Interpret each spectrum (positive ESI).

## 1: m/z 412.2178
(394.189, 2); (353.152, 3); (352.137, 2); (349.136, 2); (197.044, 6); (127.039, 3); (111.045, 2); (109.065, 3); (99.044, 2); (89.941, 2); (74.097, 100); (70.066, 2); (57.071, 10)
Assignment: Ranked ion formulas (unconfirmed): C17H34NO10+, score 0.82. Assuming C17H34NO10+: fragment formulas: 197.044 C9H9O5+, 57.071 C4H9+. tR 2.7 min.

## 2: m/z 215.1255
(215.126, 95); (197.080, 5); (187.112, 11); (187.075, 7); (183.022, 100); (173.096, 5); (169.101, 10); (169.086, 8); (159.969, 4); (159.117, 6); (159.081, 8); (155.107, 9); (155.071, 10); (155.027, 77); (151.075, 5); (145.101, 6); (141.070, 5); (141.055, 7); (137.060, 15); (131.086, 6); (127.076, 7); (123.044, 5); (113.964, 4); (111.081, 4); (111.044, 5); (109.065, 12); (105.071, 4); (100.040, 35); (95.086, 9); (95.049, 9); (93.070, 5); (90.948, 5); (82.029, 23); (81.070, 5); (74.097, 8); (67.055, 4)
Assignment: Ion formula probably C9H20NaO4+. This ion alone may not settle the call. Some main peaks are unassigned, so the spectrum may be mixed. tR 2.7 min.

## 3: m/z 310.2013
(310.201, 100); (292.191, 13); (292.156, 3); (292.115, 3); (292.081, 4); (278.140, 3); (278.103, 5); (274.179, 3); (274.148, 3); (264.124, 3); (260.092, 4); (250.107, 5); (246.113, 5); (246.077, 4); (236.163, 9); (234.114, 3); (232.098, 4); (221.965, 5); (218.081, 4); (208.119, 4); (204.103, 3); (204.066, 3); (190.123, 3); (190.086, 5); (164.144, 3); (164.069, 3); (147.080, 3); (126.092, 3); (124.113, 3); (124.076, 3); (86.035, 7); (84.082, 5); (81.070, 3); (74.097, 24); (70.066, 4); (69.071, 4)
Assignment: Ion formula C17H28NO4+; adduct and structure open. tR 2.7 min.

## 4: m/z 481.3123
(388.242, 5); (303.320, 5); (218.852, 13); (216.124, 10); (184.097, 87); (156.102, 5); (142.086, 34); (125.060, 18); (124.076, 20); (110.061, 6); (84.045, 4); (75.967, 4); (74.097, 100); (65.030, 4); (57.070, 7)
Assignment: Ranked ion formulas (unconfirmed): C22H45N2O9+, score 0.39. Small ions: 156.102 C8H14NO2+, 142.086 C7H12NO2+, 125.060 C7H9O2+, 124.076 C7H10NO+, 110.061 C6H8NO+, 74.097 C4H12N+. tR 2.7 min.

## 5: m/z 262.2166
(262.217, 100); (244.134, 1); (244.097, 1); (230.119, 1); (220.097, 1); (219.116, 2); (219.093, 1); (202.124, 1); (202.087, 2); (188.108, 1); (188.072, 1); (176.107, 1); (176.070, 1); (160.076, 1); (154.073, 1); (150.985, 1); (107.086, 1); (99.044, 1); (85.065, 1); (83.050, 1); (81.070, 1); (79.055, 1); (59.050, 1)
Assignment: Small ions: 107.086 C8H11+, 85.065 C5H9O+, 81.070 C6H9+. tR 2.7 min.

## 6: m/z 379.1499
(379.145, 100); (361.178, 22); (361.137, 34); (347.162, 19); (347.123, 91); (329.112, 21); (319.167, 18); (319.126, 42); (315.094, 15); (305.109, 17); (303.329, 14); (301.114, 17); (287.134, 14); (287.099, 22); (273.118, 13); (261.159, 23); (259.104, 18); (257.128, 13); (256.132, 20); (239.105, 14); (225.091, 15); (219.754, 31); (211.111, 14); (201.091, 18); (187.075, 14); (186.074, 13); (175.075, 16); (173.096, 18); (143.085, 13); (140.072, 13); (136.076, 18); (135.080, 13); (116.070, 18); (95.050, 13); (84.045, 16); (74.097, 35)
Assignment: Small ions: 173.096 C12H13O+, 136.076 C8H10NO+, 95.050 C6H7O+, 84.045 C4H6NO+, 74.097 C4H12N+. Possible markers: 136.076 (tyrosine immonium), 84.045 (glutamate or glutamine fragment). tR 2.8 min.

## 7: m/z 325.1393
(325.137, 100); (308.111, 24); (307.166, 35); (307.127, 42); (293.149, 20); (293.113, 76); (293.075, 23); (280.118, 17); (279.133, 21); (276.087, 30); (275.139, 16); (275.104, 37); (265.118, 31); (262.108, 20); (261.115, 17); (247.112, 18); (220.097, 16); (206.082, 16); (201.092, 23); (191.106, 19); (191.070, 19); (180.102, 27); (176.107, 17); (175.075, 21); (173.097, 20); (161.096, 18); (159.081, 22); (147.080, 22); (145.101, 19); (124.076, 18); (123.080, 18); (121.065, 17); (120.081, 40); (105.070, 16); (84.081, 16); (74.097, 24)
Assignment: Mass differences fit CH4O to 293.113, CH3NO to 280.118, C2H4O2 to 265.118. Small ions: 161.096 C11H13O+, 145.101 C11H13+, 124.076 C7H10NO+, 123.080 C8H11O+, 121.065 C8H9O+, 120.081 C8H10N+, 105.070 C8H9+, 84.081 C5H10N+. Possible markers: 120.081 (phenylalanine immonium), 84.081 (lysine or pipecolate immonium). tR 2.7 min.

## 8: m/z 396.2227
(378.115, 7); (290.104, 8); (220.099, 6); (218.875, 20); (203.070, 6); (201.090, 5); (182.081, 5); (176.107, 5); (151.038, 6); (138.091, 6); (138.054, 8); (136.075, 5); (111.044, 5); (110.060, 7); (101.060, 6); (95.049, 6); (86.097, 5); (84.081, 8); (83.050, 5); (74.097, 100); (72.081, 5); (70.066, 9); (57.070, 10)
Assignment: Ranked ion formulas (unconfirmed): C17H34NO9+, score 0.48. Small ions: 111.044 C6H7O2+, 110.060 C6H8NO+, 101.060 C5H9O2+, 95.049 C6H7O+, 86.097 C5H12N+, 84.081 C5H10N+, 74.097 C4H12N+, 72.081 C4H10N+, 57.070 C4H9+. tR 2.7 min.

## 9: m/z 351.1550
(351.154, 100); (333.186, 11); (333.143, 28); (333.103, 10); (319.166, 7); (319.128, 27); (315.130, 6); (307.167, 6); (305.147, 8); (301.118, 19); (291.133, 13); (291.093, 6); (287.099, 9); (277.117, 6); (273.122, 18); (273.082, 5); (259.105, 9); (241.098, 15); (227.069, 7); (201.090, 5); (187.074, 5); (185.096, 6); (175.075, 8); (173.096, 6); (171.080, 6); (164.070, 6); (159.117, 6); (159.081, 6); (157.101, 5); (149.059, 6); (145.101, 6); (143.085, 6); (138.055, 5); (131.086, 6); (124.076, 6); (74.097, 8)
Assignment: C17H23N2O6+; most likely C17H22N2O6 as [M+H]+. No structure assigned. tR 2.7 min.

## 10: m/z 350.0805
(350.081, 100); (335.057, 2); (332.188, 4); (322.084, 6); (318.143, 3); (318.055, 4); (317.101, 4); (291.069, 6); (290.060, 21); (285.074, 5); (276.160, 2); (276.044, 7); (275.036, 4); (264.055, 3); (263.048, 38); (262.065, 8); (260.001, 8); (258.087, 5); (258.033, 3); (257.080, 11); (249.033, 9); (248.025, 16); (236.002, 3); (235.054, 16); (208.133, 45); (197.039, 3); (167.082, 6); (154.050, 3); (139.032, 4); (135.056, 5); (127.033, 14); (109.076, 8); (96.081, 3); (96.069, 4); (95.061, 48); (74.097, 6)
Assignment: Mass differences fit C2H4O2 to 290.060. Small ions: 167.082 C8H11N2O2+, 154.050 C7H8NO3+, 109.076 C6H9N2+, 96.081 C6H10N+, 95.061 C5H7N2+. tR 2.7 min.

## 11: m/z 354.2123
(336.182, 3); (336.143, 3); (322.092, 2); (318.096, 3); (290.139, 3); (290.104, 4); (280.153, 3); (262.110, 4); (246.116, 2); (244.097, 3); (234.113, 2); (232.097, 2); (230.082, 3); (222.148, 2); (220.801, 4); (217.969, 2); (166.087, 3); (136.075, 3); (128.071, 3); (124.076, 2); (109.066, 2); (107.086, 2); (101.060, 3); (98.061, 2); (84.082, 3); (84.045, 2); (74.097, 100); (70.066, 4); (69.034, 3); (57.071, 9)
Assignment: Ranked ion formulas (unconfirmed): C15H32NO8+, score 0.49. Small ions: 74.097 C4H12N+. tR 2.7 min.

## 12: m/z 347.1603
(347.160, 100) = C18H23N2O5+ precursor; (329.146, 4); (329.110, 6); (329.062, 3); (315.133, 5); (315.095, 3); (315.057, 2); (303.134, 2) = C16H19N2O4+ (loss of C2H4O); (297.123, 5); (287.136, 2); (287.099, 2); (283.134, 2); (273.124, 37) = C15H17N2O3+ (loss of C3H6O2); (269.126, 2); (265.097, 5); (245.127, 2); (241.094, 2); (219.095, 5); (215.104, 2); (215.081, 4) = C12H11N2O2+ (loss of C6H12O3); (209.107, 3) = C14H13N2+ (loss of C4H10O5); (199.111, 2); (191.082, 12) = C10H11N2O2+ (loss of C8H12O3); (185.094, 2); (183.116, 2); (143.086, 2) = C11H11+; (135.081, 2) = C9H11O+; (125.059, 2); (121.065, 2) = C8H9O+; (111.044, 3) = C6H7O2+; (105.070, 2) = C8H9+; (99.045, 2) = C5H7O2+; (97.029, 4) = C5H5O2+; (81.070, 2) = C6H9+; (74.097, 4) = C4H12N+; (69.034, 2) = C4H5O+
Assignment: Ion formula probably C18H23N2O5+. Confidence 0.67. tR 2.8 min.

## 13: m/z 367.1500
(367.146, 82) = C17H23N2O7+ precursor; (349.181, 23); (349.138, 100); (349.095, 29); (335.162, 27); (335.123, 55); (321.142, 25); (317.113, 24) = C16H17N2O5+ (loss of CH6O2); (307.127, 32); (303.128, 25); (289.116, 35) = C12H19NO7+•; (275.135, 19); (275.100, 24) = C11H17NO7+•; (261.114, 21); (229.122, 21) = C15H17O2+ (loss of C2H6N2O5); (221.129, 24) = C12H17N2O2+ (loss of C5H6O5); (215.108, 26) = C14H15O2+ (loss of C3H8N2O5); (215.069, 20); (213.127, 21); (201.091, 27) = C13H13O2+ (loss of C4H10N2O5); (185.096, 21) = C13H13O+ (loss of C4H10N2O6); (178.087, 25) = C10H12NO2+ (loss of C7H11NO5); (175.075, 27); (173.096, 32) = C12H13O+ (loss of C5H10N2O6); (162.055, 20) = C9H8NO2+; (159.081, 21) = C11H11O+; (152.071, 26) = C8H10NO2+; (125.059, 22) = C7H9O2+; (111.044, 21) = C6H7O2+; (95.049, 26) = C6H7O+; (87.044, 21) = C4H7O2+; (84.081, 28) = C5H10N+; (83.050, 32) = C5H7O+; (74.097, 60) = C4H12N+; (70.066, 23) = C4H8N+; (69.034, 25) = C4H5O+
Assignment: Ion formula probably C17H23N2O7+. A better scan would help confirm this. Confidence 0.79. tR 2.7 min.

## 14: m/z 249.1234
(249.123, 100) = C13H17N2O3+ precursor; (231.149, 13); (231.118, 16); (231.029, 11); (217.135, 7); (217.099, 17); (204.101, 6); (203.105, 7); (203.070, 5) = C12H11O3+ (loss of CH6N2); (189.104, 11); (189.089, 9); (189.054, 7) = C11H9O3+ (loss of C2H8N2); (179.083, 5) = C9H11N2O2+ (loss of C4H6O); (176.058, 12) = C9H8N2O2+•; (175.112, 8) = C12H15O+ (loss of CH2N2O2); (175.074, 7); (171.080, 5) = C12H11O+ (loss of CH6N2O2); (169.044, 6); (161.095, 16); (161.060, 13) = C10H9O2+ (loss of C3H8N2O); (157.101, 6) = C12H13+ (loss of CH4N2O3); (147.092, 5) = C9H11N2+ (loss of C4H6O3); (147.080, 10) = C10H11O+ (loss of C3H6N2O2); (145.066, 5) = C10H9O+ (loss of C3H8N2O2); (143.085, 5); (133.101, 7) = C10H13+ (loss of C3H4N2O3); (133.064, 7) = C9H9O+ (loss of C4H8N2O2); (131.086, 7) = C10H11+ (loss of C3H6N2O3); (129.070, 9) = C10H9+ (loss of C3H8N2O3); (119.086, 8) = C9H11+ (loss of C4H6N2O3); (107.086, 5) = C8H11+ (loss of C5H6N2O3); (105.070, 10) = C8H9+ (loss of C5H8N2O3); (93.070, 7) = C7H9+ (loss of C6H8N2O3); (91.055, 6) = C7H7+ (loss of C6H10N2O3); (70.066, 5) = C4H8N+ (loss of C9H9NO3); (58.066, 7) = C3H8N+ (loss of C10H9NO3)
Assignment: Ion formula probably C13H17N2O3+. Confidence 0.71. tR 2.7 min.

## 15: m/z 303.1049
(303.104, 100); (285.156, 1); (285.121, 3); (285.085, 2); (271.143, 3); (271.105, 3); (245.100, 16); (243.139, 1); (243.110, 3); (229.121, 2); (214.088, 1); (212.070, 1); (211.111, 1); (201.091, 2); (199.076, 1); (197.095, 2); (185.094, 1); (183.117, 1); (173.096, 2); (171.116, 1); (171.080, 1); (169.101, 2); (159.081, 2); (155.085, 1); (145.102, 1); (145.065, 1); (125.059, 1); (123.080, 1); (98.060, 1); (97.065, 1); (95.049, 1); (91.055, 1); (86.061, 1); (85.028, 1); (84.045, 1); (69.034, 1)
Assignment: Ranked ion formulas (unconfirmed): C17H19O3S+, score 0.18. Small ions: 171.080 C12H11O+, 169.101 C13H13+, 159.081 C11H11O+, 97.065 C6H9O+, 95.049 C6H7O+, 91.055 C7H7+, 86.061 C4H8NO+, 84.045 C4H6NO+, 69.034 C4H5O+. tR 2.7 min.

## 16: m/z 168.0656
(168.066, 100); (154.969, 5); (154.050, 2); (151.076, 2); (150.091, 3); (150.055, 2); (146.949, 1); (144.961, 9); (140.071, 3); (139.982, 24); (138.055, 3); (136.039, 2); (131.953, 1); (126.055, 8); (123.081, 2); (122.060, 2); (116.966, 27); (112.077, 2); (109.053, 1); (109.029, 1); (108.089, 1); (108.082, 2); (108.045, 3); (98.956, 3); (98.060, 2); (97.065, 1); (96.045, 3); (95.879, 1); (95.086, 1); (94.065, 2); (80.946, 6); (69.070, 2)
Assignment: Ion formula C8H10NO3+; adduct and structure open. tR 2.7 min.

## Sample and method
Source given for the study: environmental samples
Acquired on: Q Exactive HF
Preparation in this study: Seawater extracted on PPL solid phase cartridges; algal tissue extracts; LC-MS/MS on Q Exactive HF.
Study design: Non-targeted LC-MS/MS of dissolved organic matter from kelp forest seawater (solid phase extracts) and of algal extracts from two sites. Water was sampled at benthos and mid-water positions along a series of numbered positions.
Material: seawater dissolved organic matter
Setting: kelp forest site 1
Extract: PPL solid phase extraction
Water position: Benthos
Study: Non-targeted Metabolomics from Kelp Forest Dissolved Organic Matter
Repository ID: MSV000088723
